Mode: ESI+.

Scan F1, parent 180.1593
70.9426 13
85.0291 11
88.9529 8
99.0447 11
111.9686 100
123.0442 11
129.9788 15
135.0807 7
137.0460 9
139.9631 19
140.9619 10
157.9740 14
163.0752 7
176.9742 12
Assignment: Likely inorganic or metal-containing ion. This scan alone may not settle the call. (p = 0.78). RT = 0.8 min

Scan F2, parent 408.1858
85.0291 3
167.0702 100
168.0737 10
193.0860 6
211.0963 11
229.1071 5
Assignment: Tentatively COc1cc(CC(O)CO)cc(OC)c1OC1OC(CO)C(O)C(O)C1O or a related isomer (C17H26O10, [M+NH4]+). (p = 0.53). RT = 0.8 min.
Ranked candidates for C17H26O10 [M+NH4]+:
  COc1cc(CC(O)CO)cc(OC)c1OC1OC(CO)C(O)C(O)C1O, p=0.53
  Todatriol glucoside, COc1cc(CC(O)COC2OC(CO)C(O)C(O)C2O)cc(O)c1OC, p=0.10
  COc1cc(CC(O)COC2OC(CO)C(O)C(O)C2O)cc(OC)c1O, p=0.06
  something else, p=0.31
Annotated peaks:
  m/z 229.1071 C11H17O5+ loss of C6H13NO5
  m/z 211.0963 C11H15O4+ loss of C6H15NO6
  m/z 193.0860 C11H13O3+
  m/z 167.0702 C9H11O3+

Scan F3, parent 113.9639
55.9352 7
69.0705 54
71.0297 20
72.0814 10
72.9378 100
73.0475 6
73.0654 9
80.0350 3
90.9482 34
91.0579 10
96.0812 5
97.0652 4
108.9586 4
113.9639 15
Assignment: Probably not a sample metabolite as such: iron adduct ion, FeC2H4NO+. This scan alone may not settle the call. (p = 0.95). RT = 0.8 min

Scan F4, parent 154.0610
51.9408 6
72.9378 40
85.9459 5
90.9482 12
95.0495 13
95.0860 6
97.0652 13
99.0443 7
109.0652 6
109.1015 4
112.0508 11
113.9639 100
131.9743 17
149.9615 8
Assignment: Ion formula probably C6H8N3O2+. This ion alone may not settle the call. Much of the strong signal is not assigned to this ion. RT = 0.5 min

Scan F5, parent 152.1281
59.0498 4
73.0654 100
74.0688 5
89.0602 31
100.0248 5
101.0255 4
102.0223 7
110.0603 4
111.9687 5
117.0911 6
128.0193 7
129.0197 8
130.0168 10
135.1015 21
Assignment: Tentatively 2-(2-Ethoxyethoxy)ethanol, CCOCCOCCO (C6H14O3, [M+NH4]+). (p = 0.69). RT = 0.9 min.
Ranked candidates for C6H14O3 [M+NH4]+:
  2-(2-Ethoxyethoxy)ethanol, CCOCCOCCO, p=0.69
  something else, p=0.31
Annotated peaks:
  m/z 135.1015 C6H15O3+ loss of NH3
  m/z 117.0911 C6H13O2+ loss of H2O + NH3
  m/z 89.0602 C4H9O2+ loss of C2H9NO
  m/z 73.0654 C4H9O+ loss of C2H9NO2

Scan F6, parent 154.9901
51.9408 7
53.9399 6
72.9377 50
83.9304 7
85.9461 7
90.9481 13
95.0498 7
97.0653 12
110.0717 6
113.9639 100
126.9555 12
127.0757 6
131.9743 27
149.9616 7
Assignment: Likely inorganic or metal-containing ion. (p = 0.80). RT = 0.9 min

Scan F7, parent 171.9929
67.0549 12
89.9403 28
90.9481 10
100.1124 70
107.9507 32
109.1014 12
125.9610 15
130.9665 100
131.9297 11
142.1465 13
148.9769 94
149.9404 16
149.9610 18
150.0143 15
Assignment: Likely inorganic or metal-containing ion. (p = 0.80). RT = 0.9 min

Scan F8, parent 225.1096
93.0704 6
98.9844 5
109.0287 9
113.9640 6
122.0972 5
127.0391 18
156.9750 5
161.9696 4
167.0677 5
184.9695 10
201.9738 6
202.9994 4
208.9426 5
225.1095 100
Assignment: Composition C10H18NaO4+; not identified further. This ion alone may not settle the call. RT = 0.8 min

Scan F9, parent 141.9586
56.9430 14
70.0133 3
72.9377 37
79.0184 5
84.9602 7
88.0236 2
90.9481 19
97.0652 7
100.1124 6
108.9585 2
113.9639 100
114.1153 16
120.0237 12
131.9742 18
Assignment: Likely inorganic or metal-containing ion. (p = 0.80). RT = 0.8 min

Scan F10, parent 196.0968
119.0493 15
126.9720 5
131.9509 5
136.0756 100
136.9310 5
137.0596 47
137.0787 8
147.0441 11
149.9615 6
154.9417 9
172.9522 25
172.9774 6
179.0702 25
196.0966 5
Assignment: [M+H]+ of C10H13NO3, probably Tyrosine methyl ester, COC(=O)C(N)Cc1ccc(O)cc1. (p = 0.77). RT = 0.6 min.
Ranked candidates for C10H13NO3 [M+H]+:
  Tyrosine methyl ester, COC(=O)C(N)Cc1ccc(O)cc1, p=0.77
  something else, p=0.23
Annotated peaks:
  m/z 196.0966 precursor
  m/z 179.0702 C10H11O3+ loss of NH3
  m/z 147.0441 C9H7O2+ loss of CH7NO
  m/z 137.0596 C8H9O2+ loss of C2H5NO
  m/z 136.0756 C8H10NO+ tyrosine immonium
  m/z 119.0493 C8H7O+ loss of C2H7NO2

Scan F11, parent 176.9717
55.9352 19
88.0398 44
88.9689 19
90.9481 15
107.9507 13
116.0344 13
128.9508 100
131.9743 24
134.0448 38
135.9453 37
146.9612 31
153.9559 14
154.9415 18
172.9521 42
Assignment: Likely inorganic or metal-containing ion. (p = 0.80). RT = 0.8 min

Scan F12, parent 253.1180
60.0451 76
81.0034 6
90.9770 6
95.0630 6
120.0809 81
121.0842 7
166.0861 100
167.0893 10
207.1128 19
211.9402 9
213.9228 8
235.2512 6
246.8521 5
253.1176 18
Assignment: Tentatively Ser-phe, NC(CO)C(=O)NC(Cc1ccccc1)C(=O)O or a related isomer (C12H16N2O4, [M+H]+). This scan alone may not settle the call. (p = 0.63). RT = 0.9 min.
Ranked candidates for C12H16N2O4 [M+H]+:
  Ser-phe, NC(CO)C(=O)NC(Cc1ccccc1)C(=O)O, p=0.63
  something else, p=0.37
Annotated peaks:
  m/z 253.1176 precursor
  m/z 207.1128 C11H15N2O2+ loss of CH2O2
  m/z 166.0861 C9H12NO2+ loss of C3H5NO2
  m/z 120.0809 C8H10N+ loss of C4H7NO4
  m/z 60.0451 C2H6NO+ loss of C10H11NO3

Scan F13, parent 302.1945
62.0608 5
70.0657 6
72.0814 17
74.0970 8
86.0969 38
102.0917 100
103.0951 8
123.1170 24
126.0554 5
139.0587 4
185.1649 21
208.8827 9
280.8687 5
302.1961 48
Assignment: Ion formula probably C15H28NO5+. (p = 0.74). RT = 0.8 min.
Ranked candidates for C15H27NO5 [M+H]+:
  CC1(C)CC(OC(=O)CCC(=O)O)CC(C)(C)N1CCO, p=0.17
  CCON1C(C)(C)CC(OC(=O)CCC(=O)O)CC1(C)C, p=0.05
  something else, p=0.78
Annotated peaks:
  m/z 302.1961 precursor
  m/z 126.0554 C6H8NO2+ loss of C9H20O3
  m/z 123.1170 C9H15+ loss of C6H13NO5
  m/z 102.0917 C5H12NO+
  m/z 86.0969 C5H12N+
  m/z 74.0970 C4H12N+
  m/z 72.0814 C4H10N+
  m/z 70.0657 C4H8N+
  m/z 62.0608 C2H8NO+

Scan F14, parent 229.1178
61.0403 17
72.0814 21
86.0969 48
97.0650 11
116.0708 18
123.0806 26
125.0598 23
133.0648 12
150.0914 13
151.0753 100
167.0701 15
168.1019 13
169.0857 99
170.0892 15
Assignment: Likely formula C10H16N2O4 ([M+H]+, ion C10H17N2O4+). (p = 0.81). RT = 0.9 min.
Annotated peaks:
  m/z 169.0857 C9H13O3+ loss of CH4N2O
  m/z 168.1019 C9H14NO2+ loss of CH3NO2
  m/z 167.0701 C9H11O3+ loss of CH6N2O
  m/z 151.0753 C9H11O2+ loss of CH6N2O2
  m/z 150.0914 C9H12NO+ loss of CH5NO3
  m/z 133.0648 C9H9O+ loss of CH8N2O3
  m/z 125.0598 C7H9O2+ loss of C3H8N2O2
  m/z 123.0806 C8H11O+ loss of C2H6N2O3
  m/z 116.0708 C5H10NO2+ loss of C5H7NO2
  m/z 97.0650 C6H9O+ loss of C4H8N2O3
  m/z 86.0969 C5H12N+ loss of C5H5NO4
  m/z 72.0814 C4H10N+ loss of C6H7NO4

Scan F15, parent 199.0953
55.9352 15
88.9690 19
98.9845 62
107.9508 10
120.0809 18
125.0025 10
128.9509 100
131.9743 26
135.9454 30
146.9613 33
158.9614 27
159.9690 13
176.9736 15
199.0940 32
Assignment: Low-mass fragments fit 120.0809 C8H10N+. Possible markers: 120.0809 (phenylalanine immonium). RT = 0.7 min

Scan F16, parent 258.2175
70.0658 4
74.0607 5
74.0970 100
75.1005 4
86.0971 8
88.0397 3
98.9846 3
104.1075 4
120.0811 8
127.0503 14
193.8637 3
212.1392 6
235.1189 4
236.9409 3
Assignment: Low-mass fragments fit 74.0970 C4H12N+. Tentative formulas, best first: C13H28N3O2+ 0.29. RT = 0.7 min

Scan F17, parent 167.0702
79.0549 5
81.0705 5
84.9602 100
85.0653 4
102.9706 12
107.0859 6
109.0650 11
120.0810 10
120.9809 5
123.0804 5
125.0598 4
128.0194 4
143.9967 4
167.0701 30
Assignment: Composition C9H11O3+; not identified further. May be an in-source fragment. Much of the strong signal is not assigned to this ion. RT = 0.7 min

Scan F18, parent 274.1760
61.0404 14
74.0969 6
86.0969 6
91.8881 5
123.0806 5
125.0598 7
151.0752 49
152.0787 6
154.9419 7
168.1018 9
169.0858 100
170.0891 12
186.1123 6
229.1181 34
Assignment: Likely formula C12H23N3O4 ([M+H]+, ion C12H24N3O4+). This scan alone may not settle the call. (p = 0.90). RT = 0.9 min.
Ranked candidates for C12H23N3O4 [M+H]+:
  Gly-Val-Val, CC(C)C(NC(=O)C(NC(=O)CN)C(C)C)C(=O)O, p=0.37
  Val-Gly-Val, CC(C)C(N)C(=O)NCC(=O)NC(C(=O)O)C(C)C, p=0.04
  something else, p=0.59
Annotated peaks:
  m/z 229.1181 C10H17N2O4+ loss of C2H7N
  m/z 186.1123 C9H16NO3+ loss of C3H8N2O
  m/z 169.0858 C9H13O3+ loss of C3H11N3O
  m/z 168.1018 C9H14NO2+ loss of C3H10N2O2
  m/z 151.0752 C9H11O2+ loss of C3H13N3O2
  m/z 125.0598 C7H9O2+ loss of C5H15N3O2
  m/z 123.0806 C8H11O+ loss of C4H13N3O3
  m/z 86.0969 C5H12N+ loss of C7H12N2O4
  m/z 74.0969 C4H12N+

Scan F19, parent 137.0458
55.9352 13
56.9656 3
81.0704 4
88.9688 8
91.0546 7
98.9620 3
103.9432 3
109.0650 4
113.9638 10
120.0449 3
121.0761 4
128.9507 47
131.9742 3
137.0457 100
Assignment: Ion formula probably C5H5N4O+. This scan alone may not settle the call. RT = 0.8 min

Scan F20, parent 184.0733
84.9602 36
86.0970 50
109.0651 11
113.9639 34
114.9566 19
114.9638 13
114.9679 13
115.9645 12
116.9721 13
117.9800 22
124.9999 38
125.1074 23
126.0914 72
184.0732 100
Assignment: Composition C5H15NO4P+; not identified further. Much of the strong signal is not assigned to this ion. RT = 0.8 min

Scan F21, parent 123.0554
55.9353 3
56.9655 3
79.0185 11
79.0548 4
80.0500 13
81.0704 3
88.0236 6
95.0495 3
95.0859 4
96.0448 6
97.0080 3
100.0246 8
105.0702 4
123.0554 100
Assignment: [M+H]+ of C6H6N2O, probably Nicotinamide, NC(=O)c1cccnc1. RT = 0.7 min

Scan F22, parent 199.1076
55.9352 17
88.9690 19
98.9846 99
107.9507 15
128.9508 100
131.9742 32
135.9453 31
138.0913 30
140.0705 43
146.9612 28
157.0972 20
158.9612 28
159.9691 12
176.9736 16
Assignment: Composition C9H15N2O3+; not identified further. This scan alone may not settle the call. Much of the strong signal is not assigned to this ion. RT = 0.6 min

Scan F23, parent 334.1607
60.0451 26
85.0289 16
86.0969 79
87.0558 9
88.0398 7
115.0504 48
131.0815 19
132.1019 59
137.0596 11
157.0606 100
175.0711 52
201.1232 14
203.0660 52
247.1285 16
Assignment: Tentatively Ser-Asp-Leu, CC(C)CC(NC(=O)C(CC(=O)O)NC(=O)C(N)CO)C(=O)O or a related isomer (C13H23N3O7, [M+H]+). (p = 0.51). RT = 0.7 min.
Ranked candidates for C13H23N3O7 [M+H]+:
  Ser-Asp-Leu, CC(C)CC(NC(=O)C(CC(=O)O)NC(=O)C(N)CO)C(=O)O, p=0.23
  Ser-Asp-Ile, CCC(C)C(NC(=O)C(CC(=O)O)NC(=O)C(N)CO)C(=O)O, p=0.08
  something else, p=0.69
Annotated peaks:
  m/z 247.1285 C10H19N2O5+ loss of C3H5NO2
  m/z 203.0660 C7H11N2O5+ loss of C6H13NO2
  m/z 201.1232 C9H17N2O3+ loss of C4H7NO4
  m/z 175.0711 C6H11N2O4+ loss of C7H13NO3
  m/z 157.0606 C6H9N2O3+ loss of C7H15NO4
  m/z 137.0596 C8H9O2+ loss of C5H15N3O5
  m/z 132.1019 C6H14NO2+
  m/z 131.0815 C5H11N2O2+
  m/z 115.0504 C4H7N2O2+
  m/z 88.0398 C3H6NO2+
  m/z 87.0558 C3H7N2O+
  m/z 86.0969 C5H12N+
  m/z 85.0289 C4H5O2+
  m/z 60.0451 C2H6NO+

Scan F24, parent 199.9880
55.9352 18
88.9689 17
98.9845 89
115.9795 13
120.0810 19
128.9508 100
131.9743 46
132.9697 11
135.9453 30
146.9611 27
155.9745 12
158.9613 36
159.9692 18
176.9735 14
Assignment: Likely inorganic or metal-containing ion. (p = 0.80). RT = 0.8 min

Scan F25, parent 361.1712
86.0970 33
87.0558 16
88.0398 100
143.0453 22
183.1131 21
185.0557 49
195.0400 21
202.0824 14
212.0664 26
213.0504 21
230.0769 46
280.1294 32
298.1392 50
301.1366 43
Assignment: Tentatively Asp-Asn-Ile, CCC(C)C(NC(=O)C(CC(N)=O)NC(=O)C(N)CC(=O)O)C(=O)O or a related isomer (C14H24N4O7, [M+H]+). (p = 0.52). RT = 0.7 min.
Ranked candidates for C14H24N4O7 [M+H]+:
  Asp-Asn-Ile, CCC(C)C(NC(=O)C(CC(N)=O)NC(=O)C(N)CC(=O)O)C(=O)O, p=0.41
  Asn-Asp-Ile, CCC(C)C(NC(=O)C(CC(=O)O)NC(=O)C(N)CC(N)=O)C(=O)O, p=0.03
  Asp-Asn-Leu, CC(C)CC(NC(=O)C(CC(N)=O)NC(=O)C(N)CC(=O)O)C(=O)O, p=0.03
  something else, p=0.53
Annotated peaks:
  m/z 280.1294 C13H18N3O4+ loss of CH7NO3
  m/z 230.0769 C8H12N3O5+ loss of C6H13NO2
  m/z 213.0504 C8H9N2O5+ loss of C6H16N2O2
  m/z 212.0664 C8H10N3O4+ loss of C6H15NO3
  m/z 202.0824 C7H12N3O4+ loss of C7H13NO3
  m/z 195.0400 C8H7N2O4+ loss of C6H18N2O3
  m/z 185.0557 C7H9N2O4+ loss of C7H16N2O3
  m/z 183.1131 C9H15N2O2+ loss of C5H10N2O5
  m/z 143.0453 C5H7N2O3+
  m/z 88.0398 C3H6NO2+
  m/z 87.0558 C3H7N2O+
  m/z 86.0970 C5H12N+

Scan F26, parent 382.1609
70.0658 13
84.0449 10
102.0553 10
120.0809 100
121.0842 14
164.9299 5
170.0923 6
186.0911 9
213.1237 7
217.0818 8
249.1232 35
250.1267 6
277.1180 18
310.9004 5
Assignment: Likely Phe-Glu-Ser, NC(Cc1ccccc1)C(=O)NC(CCC(=O)O)C(=O)NC(CO)C(=O)O or a close isomer (C17H23N3O7, [M+H]+). (p = 0.70). RT = 0.6 min.
Ranked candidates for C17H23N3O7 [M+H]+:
  Phe-Glu-Ser, NC(Cc1ccccc1)C(=O)NC(CCC(=O)O)C(=O)NC(CO)C(=O)O, p=0.70
  something else, p=0.30
Annotated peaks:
  m/z 277.1180 C14H17N2O4+ loss of C3H7NO3
  m/z 249.1232 C13H17N2O3+ loss of C4H7NO4
  m/z 217.0818 C8H13N2O5+ loss of C9H11NO2
  m/z 213.1237 C10H17N2O3+ loss of C7H7NO4
  m/z 186.0911 C12H12NO+ loss of C5H12N2O6
  m/z 170.0923 C7H12N3O2+
  m/z 120.0809 C8H10N+
  m/z 102.0553 C4H8NO2+
  m/z 84.0449 C4H6NO+
  m/z 70.0658 C4H8N+

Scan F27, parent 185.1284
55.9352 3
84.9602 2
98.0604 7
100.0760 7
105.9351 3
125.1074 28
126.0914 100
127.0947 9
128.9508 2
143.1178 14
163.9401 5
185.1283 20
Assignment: Tentatively N-[3-(2-oxopyrrolidin-1-yl)propyl]acetamide, CC(=O)NCCCN1CCCC1=O (C9H16N2O2, [M+H]+). (p = 0.50). RT = 0.7 min.
Ranked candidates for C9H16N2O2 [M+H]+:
  N-[3-(2-oxopyrrolidin-1-yl)propyl]acetamide, CC(=O)NCCCN1CCCC1=O, p=0.50
  something else, p=0.50
Annotated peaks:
  m/z 185.1283 precursor
  m/z 143.1178 C7H15N2O+ loss of C2H2O
  m/z 126.0914 C7H12NO+ loss of C2H5NO
  m/z 125.1074 C7H13N2+ loss of C2H4O2
  m/z 100.0760 C5H10NO+ loss of C4H7NO
  m/z 98.0604 C5H8NO+ loss of C4H9NO

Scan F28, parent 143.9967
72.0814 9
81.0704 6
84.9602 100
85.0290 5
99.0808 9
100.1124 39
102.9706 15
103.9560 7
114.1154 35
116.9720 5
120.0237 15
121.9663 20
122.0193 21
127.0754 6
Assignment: Likely inorganic or metal-containing ion. This scan alone may not settle the call. (p = 0.78). RT = 0.7 min

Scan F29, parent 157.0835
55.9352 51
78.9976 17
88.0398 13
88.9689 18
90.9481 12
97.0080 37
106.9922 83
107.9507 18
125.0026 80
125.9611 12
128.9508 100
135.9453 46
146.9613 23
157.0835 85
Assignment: Ion formula probably C6H14NaO3+. This ion alone may not settle the call. Much of the strong signal is not assigned to this ion. RT = 0.7 min

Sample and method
Organism or sample type: Homo sapiens
Mass spectrometer: Q Exactive
Study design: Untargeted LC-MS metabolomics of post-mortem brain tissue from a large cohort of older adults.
Sample metadata: material: brain tissue
Data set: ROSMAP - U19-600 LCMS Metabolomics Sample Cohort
